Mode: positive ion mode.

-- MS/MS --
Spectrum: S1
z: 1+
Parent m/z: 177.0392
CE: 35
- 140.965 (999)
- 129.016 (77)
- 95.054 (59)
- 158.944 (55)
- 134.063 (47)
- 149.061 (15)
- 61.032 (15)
Best ion formula, uncertain: C6H9O6+. This scan alone may not settle the call. Much of the strong signal is not assigned to this ion. Observed at 10.4 min.

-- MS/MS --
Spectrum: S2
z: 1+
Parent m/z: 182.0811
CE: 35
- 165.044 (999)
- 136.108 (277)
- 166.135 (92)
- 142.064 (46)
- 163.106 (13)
Ion formula C9H12NO3+; adduct and structure open. This scan alone may not settle the call. Much of the strong signal is not assigned to this ion. Observed at 10.6 min.

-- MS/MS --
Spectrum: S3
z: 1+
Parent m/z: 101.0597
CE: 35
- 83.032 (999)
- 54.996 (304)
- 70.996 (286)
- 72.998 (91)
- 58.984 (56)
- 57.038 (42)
Best ion formula, uncertain: C5H9O2+. Much of the strong signal is not assigned to this ion. Observed at 10.2 min.

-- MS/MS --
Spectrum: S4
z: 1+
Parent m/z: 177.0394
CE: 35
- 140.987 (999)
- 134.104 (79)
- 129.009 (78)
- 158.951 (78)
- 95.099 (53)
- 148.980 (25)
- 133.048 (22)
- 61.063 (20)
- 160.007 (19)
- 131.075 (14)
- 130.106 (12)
Best ion formula, uncertain: C6H9O6+. This scan alone may not settle the call. Much of the strong signal is not assigned to this ion. Observed at 10.5 min.

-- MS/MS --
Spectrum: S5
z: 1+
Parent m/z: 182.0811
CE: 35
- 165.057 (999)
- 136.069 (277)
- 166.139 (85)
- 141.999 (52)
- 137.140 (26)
Ion formula C9H12NO3+; adduct and structure open. This scan alone may not settle the call. Observed at 10.7 min.

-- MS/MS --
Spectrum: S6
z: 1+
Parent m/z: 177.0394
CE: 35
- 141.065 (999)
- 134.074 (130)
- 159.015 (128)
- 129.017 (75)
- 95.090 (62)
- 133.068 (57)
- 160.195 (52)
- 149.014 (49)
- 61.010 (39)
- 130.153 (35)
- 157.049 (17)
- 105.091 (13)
Best ion formula, uncertain: C6H9O6+. This scan alone may not settle the call. Much of the strong signal is not assigned to this ion. Observed at 10.6 min.

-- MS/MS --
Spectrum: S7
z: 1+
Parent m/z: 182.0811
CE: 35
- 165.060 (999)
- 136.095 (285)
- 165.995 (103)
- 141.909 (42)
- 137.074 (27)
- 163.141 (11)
Ion formula C9H12NO3+; adduct and structure open. This scan alone may not settle the call. Much of the strong signal is not assigned to this ion. Observed at 10.5 min.

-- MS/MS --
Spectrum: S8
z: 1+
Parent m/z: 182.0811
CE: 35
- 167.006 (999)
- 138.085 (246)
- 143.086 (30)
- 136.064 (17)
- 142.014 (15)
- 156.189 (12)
Ion formula C9H12NO3+; adduct and structure open. This scan alone may not settle the call. Much of the strong signal is not assigned to this ion. Observed at 10.7 min.

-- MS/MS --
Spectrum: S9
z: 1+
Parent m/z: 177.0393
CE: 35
- 141.017 (999) C6H5O4+ (loss of 2 H2O)
- 134.041 (117)
- 158.982 (91)
- 129.019 (70) C5H5O4+ (loss of CH4O2)
- 94.999 (63)
- 149.069 (38)
- 133.044 (32)
- 160.187 (29)
- 61.069 (27)
- 131.153 (18)
- 130.089 (18)
Best ion formula, uncertain: C6H9O6+. Observed at 10.5 min.

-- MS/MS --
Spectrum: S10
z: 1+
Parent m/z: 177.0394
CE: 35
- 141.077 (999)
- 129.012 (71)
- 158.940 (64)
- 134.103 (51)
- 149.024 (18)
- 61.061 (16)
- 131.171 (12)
Best ion formula, uncertain: C6H9O6+. This scan alone may not settle the call. Much of the strong signal is not assigned to this ion. Observed at 10.5 min.

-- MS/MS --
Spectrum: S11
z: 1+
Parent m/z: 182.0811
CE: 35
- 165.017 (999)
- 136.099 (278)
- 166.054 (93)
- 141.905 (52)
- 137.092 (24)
Ion formula C9H12NO3+; adduct and structure open. This scan alone may not settle the call. Much of the strong signal is not assigned to this ion. Observed at 10.7 min.

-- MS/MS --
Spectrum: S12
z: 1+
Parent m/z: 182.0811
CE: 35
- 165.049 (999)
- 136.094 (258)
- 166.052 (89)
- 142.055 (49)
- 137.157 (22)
Ion formula C9H12NO3+; adduct and structure open. This scan alone may not settle the call. Much of the strong signal is not assigned to this ion. Observed at 10.7 min.

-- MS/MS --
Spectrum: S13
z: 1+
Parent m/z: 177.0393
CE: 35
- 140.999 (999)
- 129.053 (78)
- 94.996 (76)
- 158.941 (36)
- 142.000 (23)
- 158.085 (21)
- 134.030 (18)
Best ion formula, uncertain: C6H9O6+. This scan alone may not settle the call. Much of the strong signal is not assigned to this ion. Observed at 10.4 min.

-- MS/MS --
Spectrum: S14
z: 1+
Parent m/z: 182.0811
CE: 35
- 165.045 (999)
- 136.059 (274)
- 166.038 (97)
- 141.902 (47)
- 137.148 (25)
Ion formula C9H12NO3+; adduct and structure open. This scan alone may not settle the call. Much of the strong signal is not assigned to this ion. Observed at 10.6 min.

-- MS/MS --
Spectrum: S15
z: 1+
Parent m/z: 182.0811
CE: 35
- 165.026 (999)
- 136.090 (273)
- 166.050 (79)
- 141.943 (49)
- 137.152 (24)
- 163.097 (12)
Ion formula C9H12NO3+; adduct and structure open. This scan alone may not settle the call. Much of the strong signal is not assigned to this ion. Observed at 10.5 min.

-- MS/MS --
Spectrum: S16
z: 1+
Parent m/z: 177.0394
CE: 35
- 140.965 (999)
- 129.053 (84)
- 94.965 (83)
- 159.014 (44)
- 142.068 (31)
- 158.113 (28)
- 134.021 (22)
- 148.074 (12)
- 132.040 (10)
Best ion formula, uncertain: C6H9O6+. This scan alone may not settle the call. Much of the strong signal is not assigned to this ion. Observed at 10.4 min.

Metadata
Listed for the study as a whole: Physcomitrium patens, blank sample
Acquired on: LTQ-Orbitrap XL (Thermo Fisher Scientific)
Sample: strain: Gransden; treatment: 18O treatment; organism: Physcomitrium patens; tissue: gametophore
Data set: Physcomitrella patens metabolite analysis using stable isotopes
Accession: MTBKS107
